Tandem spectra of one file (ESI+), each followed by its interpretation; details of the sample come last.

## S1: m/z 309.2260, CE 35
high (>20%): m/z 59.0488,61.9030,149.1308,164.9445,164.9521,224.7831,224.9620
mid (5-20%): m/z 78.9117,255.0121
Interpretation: [M+H]+ of C15H32O6; best candidate, uncertain: PPG (5), CC(O)COC(C)COC(C)COC(C)COC(C)CO. Much of the strong signal is not assigned to this ion. RT 14.4 min.

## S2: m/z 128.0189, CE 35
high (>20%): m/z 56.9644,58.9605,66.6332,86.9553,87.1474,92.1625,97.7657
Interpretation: Reads as inorganic or metal-containing ion. This scan alone may not settle the call. Estimated probability 0.78. The spectrum may be mixed. RT 14.3 min.

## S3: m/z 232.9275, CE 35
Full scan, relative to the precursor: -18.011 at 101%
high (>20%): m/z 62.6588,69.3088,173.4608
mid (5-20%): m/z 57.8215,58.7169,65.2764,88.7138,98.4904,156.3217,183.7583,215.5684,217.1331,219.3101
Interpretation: Tentative composition C5H3ClNaO5S+. Another ion of the same compound would help confirm this. Much of the strong signal is not assigned to this ion. RT 14.4 min.

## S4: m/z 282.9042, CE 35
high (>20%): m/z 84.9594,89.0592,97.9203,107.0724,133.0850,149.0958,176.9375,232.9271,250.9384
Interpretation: Reads as inorganic or metal-containing ion. Estimated probability 0.80. RT 14.3 min.

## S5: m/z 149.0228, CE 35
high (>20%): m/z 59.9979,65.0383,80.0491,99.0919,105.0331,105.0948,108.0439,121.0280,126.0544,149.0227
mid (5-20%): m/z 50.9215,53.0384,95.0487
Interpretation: Ion formula C8H5O3+; adduct and structure open. Much of the strong signal is not assigned to this ion. The spectrum may be mixed. RT 14.3 min.

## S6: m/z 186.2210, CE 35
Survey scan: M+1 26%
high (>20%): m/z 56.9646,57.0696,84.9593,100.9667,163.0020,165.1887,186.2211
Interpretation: Tentative composition C12H28N+. Much of the strong signal is not assigned to this ion. RT 14.3 min.

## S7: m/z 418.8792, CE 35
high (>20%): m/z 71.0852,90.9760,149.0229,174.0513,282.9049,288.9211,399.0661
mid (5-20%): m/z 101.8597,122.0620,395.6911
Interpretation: Reads as inorganic or metal-containing ion. This scan alone may not settle the call. Estimated probability 0.78. The spectrum may be mixed. RT 14.2 min.

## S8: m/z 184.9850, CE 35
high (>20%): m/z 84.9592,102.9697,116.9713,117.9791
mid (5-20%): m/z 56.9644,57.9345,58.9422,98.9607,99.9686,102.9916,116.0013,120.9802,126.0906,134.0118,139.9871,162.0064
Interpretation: Reads as inorganic or metal-containing ion. Estimated probability 0.80. The spectrum may be mixed. RT 14.0 min.

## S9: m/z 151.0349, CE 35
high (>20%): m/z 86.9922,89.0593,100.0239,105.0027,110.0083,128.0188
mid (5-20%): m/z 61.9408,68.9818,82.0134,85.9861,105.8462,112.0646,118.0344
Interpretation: Likely magnesium adduct ion: MgC5H7N2O2+. Estimated probability 0.79. The spectrum may be mixed. RT 14.4 min.

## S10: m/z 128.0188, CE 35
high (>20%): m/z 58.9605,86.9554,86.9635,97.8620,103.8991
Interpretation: Reads as inorganic or metal-containing ion. Estimated probability 0.65. The spectrum may be mixed. RT 14.2 min.

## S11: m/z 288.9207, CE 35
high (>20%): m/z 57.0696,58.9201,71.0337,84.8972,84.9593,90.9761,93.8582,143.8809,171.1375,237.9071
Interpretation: No confident formula. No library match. The spectrum may be mixed. RT 14.2 min.

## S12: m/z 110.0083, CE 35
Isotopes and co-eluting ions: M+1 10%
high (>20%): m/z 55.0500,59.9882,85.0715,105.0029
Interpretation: Likely magnesium adduct ion: MgC3H4NO2+. This scan alone may not settle the call. Estimated probability 0.94. RT 14.5 min.

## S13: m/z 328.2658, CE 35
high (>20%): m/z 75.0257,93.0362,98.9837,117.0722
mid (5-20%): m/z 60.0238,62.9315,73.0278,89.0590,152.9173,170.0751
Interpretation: No confident formula. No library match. The spectrum may be mixed. RT 14.4 min.

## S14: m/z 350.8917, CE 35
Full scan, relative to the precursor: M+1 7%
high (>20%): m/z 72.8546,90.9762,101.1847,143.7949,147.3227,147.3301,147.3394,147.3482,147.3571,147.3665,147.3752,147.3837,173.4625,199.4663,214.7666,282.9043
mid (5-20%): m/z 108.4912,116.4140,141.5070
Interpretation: Reads as inorganic or metal-containing ion. This scan alone may not settle the call. Estimated probability 0.78. RT 14.0 min.

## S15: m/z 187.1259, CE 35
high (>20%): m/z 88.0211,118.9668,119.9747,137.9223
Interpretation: Ion formula C9H19N2S+; adduct and structure open. This scan alone may not settle the call. Much of the strong signal is not assigned to this ion. RT 14.4 min.

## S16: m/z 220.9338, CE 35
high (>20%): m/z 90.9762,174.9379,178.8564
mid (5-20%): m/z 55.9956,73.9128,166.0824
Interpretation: Reads as inorganic or metal-containing ion. Estimated probability 0.65. RT 14.3 min.

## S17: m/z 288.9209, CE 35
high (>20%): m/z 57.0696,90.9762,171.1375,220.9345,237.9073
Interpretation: No confident formula. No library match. RT 14.5 min.

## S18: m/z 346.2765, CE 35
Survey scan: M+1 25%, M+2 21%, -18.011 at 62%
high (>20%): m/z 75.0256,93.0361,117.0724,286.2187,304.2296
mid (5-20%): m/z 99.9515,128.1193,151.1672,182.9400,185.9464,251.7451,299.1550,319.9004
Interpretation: Losses from the precursor: C3H6 to 304.2296. Tentative formulas, best first: C19H40NO2S+ (61% of fragment height). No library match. RT 14.1 min.

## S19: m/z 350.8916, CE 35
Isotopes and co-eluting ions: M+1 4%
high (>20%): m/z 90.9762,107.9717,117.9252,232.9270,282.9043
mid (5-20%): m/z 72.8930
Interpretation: Reads as inorganic or metal-containing ion. Estimated probability 0.80. RT 14.1 min.

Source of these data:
Source: Homo sapiens
Instrument: Obitrap ID-X Tribrid
Run details: time: 2-10 days (fresh, pre-placement); decomposition stage: Fresh; method: HILIC, positive ESI, metabolomics; material: tibial bone; clinical group: deceased body donor
Data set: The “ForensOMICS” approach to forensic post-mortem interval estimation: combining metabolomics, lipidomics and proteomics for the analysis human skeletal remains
